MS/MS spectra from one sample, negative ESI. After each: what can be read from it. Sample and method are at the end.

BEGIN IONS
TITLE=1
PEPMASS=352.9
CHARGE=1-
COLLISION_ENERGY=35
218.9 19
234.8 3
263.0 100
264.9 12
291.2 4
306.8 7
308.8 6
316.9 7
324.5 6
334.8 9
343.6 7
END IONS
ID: Likely inorganic or metal-containing ion. A better scan would help confirm this. RT = 311 s

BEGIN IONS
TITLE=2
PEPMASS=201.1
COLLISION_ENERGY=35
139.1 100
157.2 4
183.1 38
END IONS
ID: Best ion formula, uncertain: C10H17O4-. The call may need more than this one scan. RT = 3323 s

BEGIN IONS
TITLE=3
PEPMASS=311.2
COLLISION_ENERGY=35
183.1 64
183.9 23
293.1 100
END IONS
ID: Best ion formula, uncertain: C17H27O3S-. The call may need more than this one scan. RT = 3612 s

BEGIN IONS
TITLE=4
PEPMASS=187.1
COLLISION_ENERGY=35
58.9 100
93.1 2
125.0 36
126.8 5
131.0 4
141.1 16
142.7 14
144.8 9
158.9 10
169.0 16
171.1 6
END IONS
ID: Best ion formula, uncertain: C10H19O3-. The call may need more than this one scan. RT = 4029 s

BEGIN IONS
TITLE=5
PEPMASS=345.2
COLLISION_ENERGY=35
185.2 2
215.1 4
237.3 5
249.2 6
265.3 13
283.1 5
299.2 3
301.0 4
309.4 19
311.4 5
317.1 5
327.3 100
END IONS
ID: Best ion formula, uncertain: C18H33O6-. The call may need more than this one scan. RT = 4147 s

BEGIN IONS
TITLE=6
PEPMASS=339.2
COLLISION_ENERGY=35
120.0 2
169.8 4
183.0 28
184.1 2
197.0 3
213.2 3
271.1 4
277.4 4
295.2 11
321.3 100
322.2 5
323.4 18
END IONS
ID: Best ion formula, uncertain: C19H31O3S-. The call may need more than this one scan. The spectrum may be mixed. RT = 4210 s

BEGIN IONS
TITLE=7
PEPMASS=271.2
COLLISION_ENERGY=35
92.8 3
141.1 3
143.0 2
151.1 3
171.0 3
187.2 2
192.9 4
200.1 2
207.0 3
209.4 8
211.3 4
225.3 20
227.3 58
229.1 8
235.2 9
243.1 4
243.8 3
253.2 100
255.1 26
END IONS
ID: Best ion formula, uncertain: C15H27O2S-. This ion alone may not settle the call. RT = 4253 s

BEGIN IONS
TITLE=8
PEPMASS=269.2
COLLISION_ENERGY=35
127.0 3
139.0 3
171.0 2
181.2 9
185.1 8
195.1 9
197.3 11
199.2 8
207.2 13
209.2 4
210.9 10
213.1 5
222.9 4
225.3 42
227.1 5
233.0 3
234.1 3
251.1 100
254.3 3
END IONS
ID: Best ion formula, uncertain: C15H25O4-. The call may need more than this one scan. RT = 4270 s

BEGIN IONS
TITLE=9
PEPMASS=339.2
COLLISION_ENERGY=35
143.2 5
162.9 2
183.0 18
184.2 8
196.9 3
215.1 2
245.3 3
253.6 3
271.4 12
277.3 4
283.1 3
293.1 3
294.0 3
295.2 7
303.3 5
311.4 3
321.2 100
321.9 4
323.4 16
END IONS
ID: Best ion formula, uncertain: C19H31O3S-. The call may need more than this one scan. The spectrum may be mixed. RT = 4283 s

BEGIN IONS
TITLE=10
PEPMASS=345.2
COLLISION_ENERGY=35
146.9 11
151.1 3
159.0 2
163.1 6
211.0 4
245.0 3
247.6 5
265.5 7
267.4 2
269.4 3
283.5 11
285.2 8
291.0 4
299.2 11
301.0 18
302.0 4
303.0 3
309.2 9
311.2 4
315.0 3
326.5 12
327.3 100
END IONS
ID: Best ion formula, uncertain: C18H33O6-. The call may need more than this one scan. RT = 4327 s

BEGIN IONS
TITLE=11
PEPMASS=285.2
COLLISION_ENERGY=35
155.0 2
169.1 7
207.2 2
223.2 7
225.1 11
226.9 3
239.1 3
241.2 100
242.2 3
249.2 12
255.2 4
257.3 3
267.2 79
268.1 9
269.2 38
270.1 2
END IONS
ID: Best ion formula, uncertain: C16H29O4-. The call may need more than this one scan. The spectrum may be mixed. RT = 4464 s

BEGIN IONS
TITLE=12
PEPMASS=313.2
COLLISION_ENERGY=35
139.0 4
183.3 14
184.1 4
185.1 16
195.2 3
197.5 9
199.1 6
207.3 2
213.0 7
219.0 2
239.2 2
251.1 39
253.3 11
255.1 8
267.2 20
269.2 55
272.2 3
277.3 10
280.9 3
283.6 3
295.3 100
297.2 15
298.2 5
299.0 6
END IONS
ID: Best ion formula, uncertain: C18H33O4-. The call may need more than this one scan. RT = 4510 s

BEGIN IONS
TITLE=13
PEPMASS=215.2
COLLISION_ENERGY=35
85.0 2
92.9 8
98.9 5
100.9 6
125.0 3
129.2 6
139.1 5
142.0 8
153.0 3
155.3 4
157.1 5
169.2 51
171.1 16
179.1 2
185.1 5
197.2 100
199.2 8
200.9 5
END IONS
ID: Best ion formula, uncertain: C12H23O3-. The call may need more than this one scan. RT = 4659 s

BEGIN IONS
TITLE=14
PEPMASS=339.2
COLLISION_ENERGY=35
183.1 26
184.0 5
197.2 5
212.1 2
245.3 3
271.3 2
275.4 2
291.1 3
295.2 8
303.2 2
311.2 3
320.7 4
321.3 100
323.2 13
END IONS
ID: Best ion formula, uncertain: C19H31O3S-. The call may need more than this one scan. The spectrum may be mixed. RT = 4704 s

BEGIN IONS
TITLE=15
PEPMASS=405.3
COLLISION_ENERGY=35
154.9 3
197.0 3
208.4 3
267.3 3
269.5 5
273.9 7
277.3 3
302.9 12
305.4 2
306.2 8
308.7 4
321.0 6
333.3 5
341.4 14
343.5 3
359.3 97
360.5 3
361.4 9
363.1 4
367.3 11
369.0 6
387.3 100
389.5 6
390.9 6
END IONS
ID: Best ion formula, uncertain: C21H41O5S-. The call may need more than this one scan. RT = 4762 s

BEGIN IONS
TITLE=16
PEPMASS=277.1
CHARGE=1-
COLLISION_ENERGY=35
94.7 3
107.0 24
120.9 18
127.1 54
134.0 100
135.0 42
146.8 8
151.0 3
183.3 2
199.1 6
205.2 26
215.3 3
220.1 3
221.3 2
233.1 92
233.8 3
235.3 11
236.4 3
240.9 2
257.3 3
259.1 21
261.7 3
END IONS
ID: Best ion formula, uncertain: C16H21O4-. The call may need more than this one scan. RT = 5093 s

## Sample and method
MS platform: LTQ-FT (Thermo Fisher Scientific)
Sample metadata: blank or medium control
Title: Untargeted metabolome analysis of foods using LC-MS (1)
